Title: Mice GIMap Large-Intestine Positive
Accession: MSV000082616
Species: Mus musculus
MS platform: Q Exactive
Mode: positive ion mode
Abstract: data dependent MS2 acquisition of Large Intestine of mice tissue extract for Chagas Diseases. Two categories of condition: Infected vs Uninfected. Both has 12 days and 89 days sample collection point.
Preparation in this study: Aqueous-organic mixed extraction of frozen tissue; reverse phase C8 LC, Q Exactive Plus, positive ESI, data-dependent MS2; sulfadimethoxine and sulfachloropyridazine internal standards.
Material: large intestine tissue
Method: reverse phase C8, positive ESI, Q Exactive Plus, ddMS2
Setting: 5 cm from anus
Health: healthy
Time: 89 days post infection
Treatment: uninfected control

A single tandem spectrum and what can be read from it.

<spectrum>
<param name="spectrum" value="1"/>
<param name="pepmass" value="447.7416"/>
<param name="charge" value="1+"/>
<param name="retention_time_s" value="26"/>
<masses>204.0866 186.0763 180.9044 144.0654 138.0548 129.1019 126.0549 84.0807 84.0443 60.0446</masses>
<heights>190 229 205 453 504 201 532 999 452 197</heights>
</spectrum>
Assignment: Small ions: 144.0654 C6H10NO3+, 138.0548 C7H8NO2+, 129.1019 C6H13N2O+, 126.0549 C6H8NO2+, 84.0807 C5H10N+, 84.0443 C4H6NO+, 60.0446 C2H6NO+. Possible markers: 84.0807 (lysine or pipecolate immonium), 84.0443 (glutamate or glutamine fragment). No formula scored well. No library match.
